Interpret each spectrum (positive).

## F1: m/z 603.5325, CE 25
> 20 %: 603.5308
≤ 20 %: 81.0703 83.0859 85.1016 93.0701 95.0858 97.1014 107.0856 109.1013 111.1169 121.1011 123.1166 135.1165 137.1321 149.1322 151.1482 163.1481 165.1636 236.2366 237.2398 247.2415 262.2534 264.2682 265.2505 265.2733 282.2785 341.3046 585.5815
Fragments with one fitting formula: 109.1013 C8H13+, 97.1014 C7H13+, 95.0858 C7H11+, 83.0859 C6H11+, 81.0703 C6H9+. Formula: undetermined. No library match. Observed at 700 s.

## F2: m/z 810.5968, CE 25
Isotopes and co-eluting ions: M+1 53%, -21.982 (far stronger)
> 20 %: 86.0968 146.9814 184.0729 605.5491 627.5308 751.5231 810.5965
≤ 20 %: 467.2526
Fragments with one fitting formula: 86.0968 C5H12N+. Formula: undetermined. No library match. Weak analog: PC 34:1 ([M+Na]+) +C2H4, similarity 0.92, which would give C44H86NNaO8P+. Observed at 701 s.

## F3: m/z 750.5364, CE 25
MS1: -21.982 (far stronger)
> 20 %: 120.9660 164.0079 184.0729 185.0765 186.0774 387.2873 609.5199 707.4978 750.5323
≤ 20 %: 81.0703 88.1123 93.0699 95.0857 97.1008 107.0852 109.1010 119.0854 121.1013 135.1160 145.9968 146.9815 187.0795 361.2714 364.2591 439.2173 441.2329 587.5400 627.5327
Mass differences fit C2H8NO4P to 609.5199. Fragments with one fitting formula: 121.1013 C9H13+, 109.1010 C8H13+, 95.0857 C7H11+, 88.1123 C5H14N+, 81.0703 C6H9+. Formula: undetermined. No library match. Observed at 702 s.

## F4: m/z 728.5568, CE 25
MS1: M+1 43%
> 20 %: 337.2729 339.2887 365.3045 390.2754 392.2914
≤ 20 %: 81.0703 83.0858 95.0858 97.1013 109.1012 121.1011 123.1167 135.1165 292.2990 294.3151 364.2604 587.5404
Ion formula C41H79NO7P+; adduct and structure open. Class: Glycerophospholipids. Confidence 1.00. Observed at 703 s.

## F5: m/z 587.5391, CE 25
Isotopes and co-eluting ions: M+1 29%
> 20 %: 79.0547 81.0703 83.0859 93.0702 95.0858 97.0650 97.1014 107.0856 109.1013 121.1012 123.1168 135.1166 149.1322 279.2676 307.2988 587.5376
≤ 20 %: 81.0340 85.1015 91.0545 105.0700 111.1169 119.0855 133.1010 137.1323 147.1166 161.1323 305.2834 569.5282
Tentative composition C39H71O3+. Confidence 0.53. Observed at 703 s.

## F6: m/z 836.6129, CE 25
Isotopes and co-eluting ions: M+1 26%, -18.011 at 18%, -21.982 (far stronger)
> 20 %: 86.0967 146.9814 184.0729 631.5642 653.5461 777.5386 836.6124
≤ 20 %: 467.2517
Ion formula C46H88NNaO8P+; adduct and structure open. Class: Glycerophospholipids. This ion alone may not settle the call. Confidence 0.97. Observed at 704 s.

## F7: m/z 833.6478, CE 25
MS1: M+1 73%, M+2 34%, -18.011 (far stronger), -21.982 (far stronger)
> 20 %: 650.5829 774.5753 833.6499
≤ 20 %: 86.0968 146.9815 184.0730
Mass differences fit C3H9N to 774.5753. Ion formula C47H91N2NaO6P+; adduct and structure open. Observed at 704 s.

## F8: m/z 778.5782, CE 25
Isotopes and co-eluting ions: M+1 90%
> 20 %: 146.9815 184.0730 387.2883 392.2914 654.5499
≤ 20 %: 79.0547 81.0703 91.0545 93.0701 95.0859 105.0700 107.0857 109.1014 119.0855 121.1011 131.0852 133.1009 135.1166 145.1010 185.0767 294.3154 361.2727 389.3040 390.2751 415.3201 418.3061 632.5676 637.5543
Fragments with one fitting formula: 121.1011 C9H13+, 95.0859 C7H11+, 93.0701 C7H9+, 91.0545 C7H7+, 81.0703 C6H9+. Formula: undetermined. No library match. Observed at 705 s.

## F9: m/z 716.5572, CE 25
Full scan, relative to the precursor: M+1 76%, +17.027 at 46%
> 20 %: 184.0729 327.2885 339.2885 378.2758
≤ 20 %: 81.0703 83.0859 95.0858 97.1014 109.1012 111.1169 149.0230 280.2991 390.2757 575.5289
Ion formula C40H79NO7P+; adduct and structure open. Observed at 706 s.

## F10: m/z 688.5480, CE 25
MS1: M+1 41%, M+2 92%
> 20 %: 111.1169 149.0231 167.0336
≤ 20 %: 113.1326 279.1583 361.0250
Fragments with one fitting formula: 149.0231 C8H5O3+, 111.1169 C8H15+. Possible markers: 149.0231 (phthalate). Formula: undetermined. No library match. Observed at 708 s.

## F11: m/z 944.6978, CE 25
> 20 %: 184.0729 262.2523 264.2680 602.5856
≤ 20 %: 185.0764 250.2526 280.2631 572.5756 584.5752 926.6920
Mass differences fit H2O to 926.6920. A weak lead: Hex2Cer 40:2;O2, C52H97NO13, [M+H]+. Confidence 0.67. Observed at 708 s.

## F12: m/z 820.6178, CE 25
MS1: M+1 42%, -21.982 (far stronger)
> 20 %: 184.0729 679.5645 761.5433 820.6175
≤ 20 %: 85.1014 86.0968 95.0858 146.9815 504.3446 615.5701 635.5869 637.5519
C48H87NO7P+; most likely C48H86NO7P as [M+H]+. No structure assigned. Class: Glycerophospholipids. Confidence 0.76. Observed at 709 s.

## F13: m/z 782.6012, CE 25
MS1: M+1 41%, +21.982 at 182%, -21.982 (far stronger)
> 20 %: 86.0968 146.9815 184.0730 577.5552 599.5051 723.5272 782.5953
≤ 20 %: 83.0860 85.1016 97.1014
Fragments with one fitting formula: 86.0968 C5H12N+, 85.1016 C6H13+. Formula: undetermined. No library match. Observed at 709 s.

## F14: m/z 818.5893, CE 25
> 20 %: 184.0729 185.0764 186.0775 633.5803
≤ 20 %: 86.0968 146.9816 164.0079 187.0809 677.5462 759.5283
Tentative composition C44H85NO10P+. Confidence 0.61. The spectrum may be mixed. Observed at 709 s.

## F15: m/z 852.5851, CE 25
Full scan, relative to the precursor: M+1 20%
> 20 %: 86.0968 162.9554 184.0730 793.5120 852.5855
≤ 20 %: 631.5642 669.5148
Likely the lipid PC 38:2 (C46H88NO8P, [M+K]+). This ion alone may not settle the call. Confidence 0.77. Observed at 711 s.

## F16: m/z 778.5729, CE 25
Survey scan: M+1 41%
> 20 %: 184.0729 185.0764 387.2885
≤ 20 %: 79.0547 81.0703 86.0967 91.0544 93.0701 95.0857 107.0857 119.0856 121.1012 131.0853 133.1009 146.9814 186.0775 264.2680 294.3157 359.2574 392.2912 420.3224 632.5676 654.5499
Tentative composition C45H81NO7P+. This ion alone may not settle the call. Confidence 0.69. Observed at 711 s.

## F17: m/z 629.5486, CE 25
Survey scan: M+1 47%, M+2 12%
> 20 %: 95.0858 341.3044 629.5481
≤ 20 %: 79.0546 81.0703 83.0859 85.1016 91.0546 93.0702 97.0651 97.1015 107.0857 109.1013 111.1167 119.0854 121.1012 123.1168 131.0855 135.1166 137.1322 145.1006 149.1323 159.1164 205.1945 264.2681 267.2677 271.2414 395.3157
Tentative composition C41H73O4+. Confidence 0.74. Observed at 712 s.

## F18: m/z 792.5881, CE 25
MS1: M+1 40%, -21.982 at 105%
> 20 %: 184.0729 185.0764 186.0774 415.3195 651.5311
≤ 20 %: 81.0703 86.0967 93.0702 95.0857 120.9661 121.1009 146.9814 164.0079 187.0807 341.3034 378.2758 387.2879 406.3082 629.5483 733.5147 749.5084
C46H83NO7P+; most likely C46H82NO7P as [M+H]+. No structure assigned. Class: Glycerophospholipids. Confidence 0.74. Observed at 712 s.

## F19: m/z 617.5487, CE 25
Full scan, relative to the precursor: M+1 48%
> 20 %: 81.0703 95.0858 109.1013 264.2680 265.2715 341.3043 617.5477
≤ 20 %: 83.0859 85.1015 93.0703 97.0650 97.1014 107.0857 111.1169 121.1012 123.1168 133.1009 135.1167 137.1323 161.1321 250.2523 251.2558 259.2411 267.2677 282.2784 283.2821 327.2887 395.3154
Tentative composition C40H73O4+. Observed at 712 s.

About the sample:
Source: Homo sapiens
MS platform: ABI Sciex 6600 TripleTOF
This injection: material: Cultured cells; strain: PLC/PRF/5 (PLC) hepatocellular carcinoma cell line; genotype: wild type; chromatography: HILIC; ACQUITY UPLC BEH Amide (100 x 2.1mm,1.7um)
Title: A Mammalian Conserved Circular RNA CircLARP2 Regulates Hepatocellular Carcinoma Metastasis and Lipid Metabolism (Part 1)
